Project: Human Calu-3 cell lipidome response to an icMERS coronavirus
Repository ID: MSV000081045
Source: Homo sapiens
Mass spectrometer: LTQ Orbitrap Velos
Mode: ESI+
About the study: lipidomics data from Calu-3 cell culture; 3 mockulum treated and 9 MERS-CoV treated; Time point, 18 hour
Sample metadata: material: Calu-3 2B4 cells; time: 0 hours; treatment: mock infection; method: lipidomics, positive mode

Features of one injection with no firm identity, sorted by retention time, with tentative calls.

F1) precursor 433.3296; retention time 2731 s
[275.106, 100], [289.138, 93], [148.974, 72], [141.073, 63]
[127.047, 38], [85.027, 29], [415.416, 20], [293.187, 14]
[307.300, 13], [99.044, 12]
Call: Ion formula probably C27H45O4+. This scan alone may not settle the call. Some main peaks are unassigned, so the spectrum may be mixed.

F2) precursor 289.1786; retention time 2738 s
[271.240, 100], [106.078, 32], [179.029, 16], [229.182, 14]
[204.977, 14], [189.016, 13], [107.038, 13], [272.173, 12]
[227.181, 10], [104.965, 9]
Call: Ion formula probably C18H25O3+. This scan alone may not settle the call. Some main peaks are unassigned, so the spectrum may be mixed.

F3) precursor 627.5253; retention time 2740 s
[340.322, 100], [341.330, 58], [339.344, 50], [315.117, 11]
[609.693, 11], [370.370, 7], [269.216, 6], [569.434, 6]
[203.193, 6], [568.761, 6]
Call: Ion formula probably C41H69O4+. What was isolated is the M+2 isotope of that ion.

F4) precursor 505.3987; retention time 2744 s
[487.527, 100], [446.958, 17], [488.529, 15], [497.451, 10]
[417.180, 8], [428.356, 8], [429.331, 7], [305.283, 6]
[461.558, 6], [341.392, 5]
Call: Ion formula probably C30H53N2O4+. This scan alone may not settle the call.

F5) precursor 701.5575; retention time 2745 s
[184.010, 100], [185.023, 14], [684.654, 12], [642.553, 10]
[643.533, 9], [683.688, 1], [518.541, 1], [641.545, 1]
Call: Ion formula probably C39H78N2O6P+. This scan alone may not settle the call.

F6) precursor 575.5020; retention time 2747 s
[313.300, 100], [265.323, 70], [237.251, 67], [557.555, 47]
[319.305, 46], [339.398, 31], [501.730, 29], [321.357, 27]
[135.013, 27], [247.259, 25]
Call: Ion formula probably C37H67O4+. This scan alone may not settle the call. Some main peaks are unassigned, so the spectrum may be mixed.

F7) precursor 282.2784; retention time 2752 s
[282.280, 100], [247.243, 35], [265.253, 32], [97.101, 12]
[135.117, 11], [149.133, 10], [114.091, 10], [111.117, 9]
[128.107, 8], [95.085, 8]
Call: Tentatively the lipid FA 18:1 amide (C18H35NO, [M+H]+).
Peaks: 95.085 = C7H11+ (C11H25NO lost) | 97.101 = C7H13+ (C11H23NO lost) | 111.117 = C8H15+ (C10H21NO lost) | 114.091 = C6H12NO+ (C12H24 lost) | 128.107 = C7H14NO+ (C11H22 lost) | 135.117 = C10H15+ (C8H21NO lost) | 149.133 = C11H17+ (C7H19NO lost) | 247.243 = C18H31+ (H2O + NH3 lost) | 265.253 = C18H33O+ (NH3 lost) | 282.280 = C18H36NO+ precursor

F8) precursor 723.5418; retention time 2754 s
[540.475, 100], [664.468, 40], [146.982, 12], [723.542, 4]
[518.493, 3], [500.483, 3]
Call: Tentatively the lipid SM 34:2;O2 (C39H77N2O6P, [M+Na]+).
Peaks: 146.982 = C2H5NaO4P+ | 540.475 = C34H63NNaO2+ (C5H14NO4P lost) | 664.468 = C36H68NNaO6P+ (C3H9N lost) | 723.542 = C39H77N2NaO6P+ precursor
